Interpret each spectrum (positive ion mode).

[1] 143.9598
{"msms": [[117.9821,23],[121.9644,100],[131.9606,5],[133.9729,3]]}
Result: Likely inorganic or metal-containing ion. This scan alone may not settle the call. Eluted at 10.3 min.

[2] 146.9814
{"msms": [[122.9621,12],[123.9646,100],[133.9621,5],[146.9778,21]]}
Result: Likely inorganic or metal-containing ion. Eluted at 10.4 min.

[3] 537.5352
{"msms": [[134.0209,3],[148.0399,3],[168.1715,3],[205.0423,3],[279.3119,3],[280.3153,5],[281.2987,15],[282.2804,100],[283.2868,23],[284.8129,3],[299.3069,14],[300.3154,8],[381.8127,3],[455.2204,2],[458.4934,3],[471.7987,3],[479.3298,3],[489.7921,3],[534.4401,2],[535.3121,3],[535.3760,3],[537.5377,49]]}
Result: Ion C34H69N2O2+, likely [M+H]+ of C34H68N2O2; structure open. This scan alone may not settle the call. Eluted at 10.4 min.
Ranked candidates for C34H68N2O2 [M+H]+: N-[2-(hexadecanoylamino)ethyl]hexadecanamide, CCCCCCCCCCCCCCCC(=O)NCCNC(=O)CCCCCCCCCCCCCCC, p=45%; not listed, p=55%
Fragment ions: 282.2804 C18H36NO+; 299.3069 C18H39N2O+; 537.5377 C34H69N2O2+ (precursor)

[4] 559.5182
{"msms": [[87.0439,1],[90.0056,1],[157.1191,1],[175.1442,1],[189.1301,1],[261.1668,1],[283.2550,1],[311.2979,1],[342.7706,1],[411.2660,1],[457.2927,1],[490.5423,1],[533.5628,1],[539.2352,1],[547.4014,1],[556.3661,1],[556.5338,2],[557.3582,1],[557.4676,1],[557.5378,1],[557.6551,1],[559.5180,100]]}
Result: Ion formula probably C34H68N2NaO2+. Another ion of the same compound would help confirm this. Eluted at 10.4 min.

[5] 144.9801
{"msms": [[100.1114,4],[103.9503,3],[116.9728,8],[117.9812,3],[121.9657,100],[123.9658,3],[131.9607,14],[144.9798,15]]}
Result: Likely inorganic or metal-containing ion. Eluted at 10.4 min.

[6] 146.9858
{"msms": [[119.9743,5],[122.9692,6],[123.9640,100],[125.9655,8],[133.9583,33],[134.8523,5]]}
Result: Likely inorganic or metal-containing ion. Eluted at 10.5 min.

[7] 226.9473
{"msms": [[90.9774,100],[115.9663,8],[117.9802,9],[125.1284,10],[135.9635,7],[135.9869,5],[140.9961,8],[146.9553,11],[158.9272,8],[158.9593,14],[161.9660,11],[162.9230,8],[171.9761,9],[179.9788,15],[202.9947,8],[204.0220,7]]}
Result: Likely inorganic or metal-containing ion. This scan alone may not settle the call. Eluted at 10.5 min.

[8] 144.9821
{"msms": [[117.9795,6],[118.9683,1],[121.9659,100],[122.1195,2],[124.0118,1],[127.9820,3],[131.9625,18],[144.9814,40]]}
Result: Likely inorganic or metal-containing ion. Eluted at 10.5 min.

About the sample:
Species: Homo sapiens
Instrument: maXis
Study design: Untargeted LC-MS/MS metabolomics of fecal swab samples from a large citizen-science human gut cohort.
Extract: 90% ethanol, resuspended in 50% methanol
Clinical group: unhealthy (not otherwise specified)
Material: feces
Dataset: AmericanGut3K dataset
Keywords: Fecal
